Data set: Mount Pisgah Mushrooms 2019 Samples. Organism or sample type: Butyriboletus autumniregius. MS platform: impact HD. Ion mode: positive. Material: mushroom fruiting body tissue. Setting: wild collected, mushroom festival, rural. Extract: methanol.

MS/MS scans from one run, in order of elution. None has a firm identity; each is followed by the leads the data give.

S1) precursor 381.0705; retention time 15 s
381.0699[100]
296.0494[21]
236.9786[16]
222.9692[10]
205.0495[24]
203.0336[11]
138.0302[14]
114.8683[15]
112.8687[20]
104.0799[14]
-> Likely inorganic or metal-containing ion. This scan alone may not settle the call. Confidence 0.73.

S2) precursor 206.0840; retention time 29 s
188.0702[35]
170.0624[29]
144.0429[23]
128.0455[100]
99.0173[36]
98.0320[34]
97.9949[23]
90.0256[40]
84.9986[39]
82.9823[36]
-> Precursor loses 2 H2O to 170.0624.

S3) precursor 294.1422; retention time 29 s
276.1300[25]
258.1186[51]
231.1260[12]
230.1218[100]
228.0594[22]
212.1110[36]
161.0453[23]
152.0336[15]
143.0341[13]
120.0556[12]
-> Precursor loses H2O to 276.1300.

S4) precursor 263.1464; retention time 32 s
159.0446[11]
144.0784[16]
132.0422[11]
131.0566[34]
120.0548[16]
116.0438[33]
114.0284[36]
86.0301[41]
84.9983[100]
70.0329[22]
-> No annotation.

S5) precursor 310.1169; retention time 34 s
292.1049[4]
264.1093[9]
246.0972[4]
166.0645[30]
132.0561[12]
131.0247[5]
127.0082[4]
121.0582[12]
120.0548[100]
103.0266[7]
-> Small ions: 120.0548 C6H6N3+. Candidate ion formulas, none certain: C10H21N3O6P+ 0.18; C15H17N3NaO3+ 0.09.

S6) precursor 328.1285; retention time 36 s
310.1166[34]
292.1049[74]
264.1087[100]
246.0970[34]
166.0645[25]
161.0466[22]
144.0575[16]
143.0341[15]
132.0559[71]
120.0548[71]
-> Precursor loses H2O to 310.1166. Small ions: 120.0548 C6H6N3+.

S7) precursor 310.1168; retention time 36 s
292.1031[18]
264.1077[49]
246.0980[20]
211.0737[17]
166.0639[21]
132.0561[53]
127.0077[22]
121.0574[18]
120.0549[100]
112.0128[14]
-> Small ions: 120.0549 C6H6N3+.

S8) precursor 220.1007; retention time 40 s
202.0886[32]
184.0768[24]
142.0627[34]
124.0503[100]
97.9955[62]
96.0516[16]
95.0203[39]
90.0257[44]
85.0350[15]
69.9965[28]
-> Precursor loses H2O to 202.0886.

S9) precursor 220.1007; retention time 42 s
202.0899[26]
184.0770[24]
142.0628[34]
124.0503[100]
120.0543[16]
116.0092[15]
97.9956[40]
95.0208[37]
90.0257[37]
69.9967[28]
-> Precursor loses H2O to 202.0899.

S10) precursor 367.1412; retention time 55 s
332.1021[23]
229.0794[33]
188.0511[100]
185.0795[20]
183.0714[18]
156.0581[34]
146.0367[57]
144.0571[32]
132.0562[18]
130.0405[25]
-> Precursor loses H2O + NH3 to 332.1021.

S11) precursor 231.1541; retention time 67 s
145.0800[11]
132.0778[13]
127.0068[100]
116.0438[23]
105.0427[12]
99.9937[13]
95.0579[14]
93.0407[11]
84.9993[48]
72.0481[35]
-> No confident match or formula.

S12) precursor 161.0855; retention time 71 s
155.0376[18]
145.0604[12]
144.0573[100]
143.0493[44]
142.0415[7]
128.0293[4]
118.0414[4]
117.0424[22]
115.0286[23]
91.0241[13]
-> Likely calcium adduct ion: CaC6H17O2+. Confidence 0.61.

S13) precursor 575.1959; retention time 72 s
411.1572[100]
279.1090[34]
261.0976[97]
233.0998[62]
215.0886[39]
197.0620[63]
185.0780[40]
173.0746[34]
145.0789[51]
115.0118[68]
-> Unknown.

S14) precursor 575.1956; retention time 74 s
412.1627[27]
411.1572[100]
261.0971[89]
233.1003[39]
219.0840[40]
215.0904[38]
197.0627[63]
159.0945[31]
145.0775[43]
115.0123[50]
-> Unassigned.

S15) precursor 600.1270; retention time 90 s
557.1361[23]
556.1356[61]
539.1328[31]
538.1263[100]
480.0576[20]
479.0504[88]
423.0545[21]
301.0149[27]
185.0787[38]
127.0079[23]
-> Precursor loses CO2 to 556.1356. Candidate ion formulas, none certain: C20H31N3O14PS+ 0.09.

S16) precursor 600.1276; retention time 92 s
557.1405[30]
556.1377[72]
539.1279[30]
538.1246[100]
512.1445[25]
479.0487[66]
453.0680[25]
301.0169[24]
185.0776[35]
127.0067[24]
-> Precursor loses CO2 to 556.1377. Candidate ion formulas, none certain: C20H31N3O14PS+ 0.15.

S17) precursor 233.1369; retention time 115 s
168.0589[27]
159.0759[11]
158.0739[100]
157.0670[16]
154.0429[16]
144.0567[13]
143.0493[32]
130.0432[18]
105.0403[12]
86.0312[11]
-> Not annotated.

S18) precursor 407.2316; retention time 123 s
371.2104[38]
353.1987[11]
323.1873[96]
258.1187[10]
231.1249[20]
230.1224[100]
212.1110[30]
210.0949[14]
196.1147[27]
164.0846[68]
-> Precursor loses 2 H2O to 371.2104, 3 H2O to 353.1987.

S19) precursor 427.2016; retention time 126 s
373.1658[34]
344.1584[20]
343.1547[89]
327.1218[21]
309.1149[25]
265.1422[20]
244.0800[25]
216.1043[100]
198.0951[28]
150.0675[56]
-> Unassigned.

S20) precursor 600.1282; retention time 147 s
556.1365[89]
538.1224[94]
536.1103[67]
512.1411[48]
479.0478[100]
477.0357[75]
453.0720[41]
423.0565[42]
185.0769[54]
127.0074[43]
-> Precursor loses CO2 to 556.1365, CH2O2 + H2O to 536.1103.

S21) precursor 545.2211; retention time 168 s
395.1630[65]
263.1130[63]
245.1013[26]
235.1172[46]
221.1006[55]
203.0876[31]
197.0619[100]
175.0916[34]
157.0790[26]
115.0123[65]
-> Unknown.

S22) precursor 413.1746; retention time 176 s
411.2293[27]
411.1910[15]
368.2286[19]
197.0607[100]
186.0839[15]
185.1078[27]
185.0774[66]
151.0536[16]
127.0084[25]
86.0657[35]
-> Not annotated.

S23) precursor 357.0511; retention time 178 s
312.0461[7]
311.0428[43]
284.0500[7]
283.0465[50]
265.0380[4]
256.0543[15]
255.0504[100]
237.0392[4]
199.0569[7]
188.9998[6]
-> Candidate ion formulas, none certain: C12H13N4O7S+ 0.53. If right, neutral C12H12N4O7S, [M+H]+.

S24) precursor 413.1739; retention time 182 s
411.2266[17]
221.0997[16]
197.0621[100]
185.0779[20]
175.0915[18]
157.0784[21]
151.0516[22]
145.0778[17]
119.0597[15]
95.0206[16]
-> Tentative composition C22H25N2O6+. This scan alone may not settle the call. Some main peaks are unassigned, so the spectrum may be mixed.

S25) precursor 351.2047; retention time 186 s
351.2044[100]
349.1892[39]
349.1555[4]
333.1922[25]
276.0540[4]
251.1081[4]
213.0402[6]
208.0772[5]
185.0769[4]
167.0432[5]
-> Precursor loses H2O to 333.1922.

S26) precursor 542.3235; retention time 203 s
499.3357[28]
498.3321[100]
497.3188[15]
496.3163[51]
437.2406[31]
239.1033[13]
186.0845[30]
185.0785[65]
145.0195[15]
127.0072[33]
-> Precursor loses CO2 to 498.3321, CH2O2 to 496.3163.

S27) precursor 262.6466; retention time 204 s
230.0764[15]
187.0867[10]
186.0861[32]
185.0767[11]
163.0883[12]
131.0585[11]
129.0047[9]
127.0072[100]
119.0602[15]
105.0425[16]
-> Unassigned.

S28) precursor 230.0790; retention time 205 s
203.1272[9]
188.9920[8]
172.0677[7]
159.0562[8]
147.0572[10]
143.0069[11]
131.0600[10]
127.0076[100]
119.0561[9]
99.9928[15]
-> No confident match or formula.

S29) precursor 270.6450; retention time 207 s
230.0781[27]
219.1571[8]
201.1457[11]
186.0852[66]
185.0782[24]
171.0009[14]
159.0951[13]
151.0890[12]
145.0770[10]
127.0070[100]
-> Unassigned.

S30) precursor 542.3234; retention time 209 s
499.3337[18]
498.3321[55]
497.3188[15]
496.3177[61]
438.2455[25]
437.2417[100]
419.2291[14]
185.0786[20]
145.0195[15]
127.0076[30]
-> Precursor loses CO2 to 498.3321, CH2O2 to 496.3177.

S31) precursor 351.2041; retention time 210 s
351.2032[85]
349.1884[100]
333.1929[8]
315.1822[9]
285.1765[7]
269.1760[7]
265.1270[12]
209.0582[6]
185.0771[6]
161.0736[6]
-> Candidate ion formulas, none certain: C17H27N4O4+ 0.13.

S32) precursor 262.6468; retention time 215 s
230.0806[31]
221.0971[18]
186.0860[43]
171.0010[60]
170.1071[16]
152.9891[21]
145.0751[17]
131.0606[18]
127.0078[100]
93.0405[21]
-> Not annotated.

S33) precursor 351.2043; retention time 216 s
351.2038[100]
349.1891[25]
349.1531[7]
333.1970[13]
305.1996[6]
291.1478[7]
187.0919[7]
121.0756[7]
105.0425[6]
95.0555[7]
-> Small ions: 121.0756 C7H9N2+.

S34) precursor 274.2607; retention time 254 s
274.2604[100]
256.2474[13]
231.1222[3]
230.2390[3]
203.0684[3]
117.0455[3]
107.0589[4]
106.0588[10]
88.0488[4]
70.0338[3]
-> Not annotated.
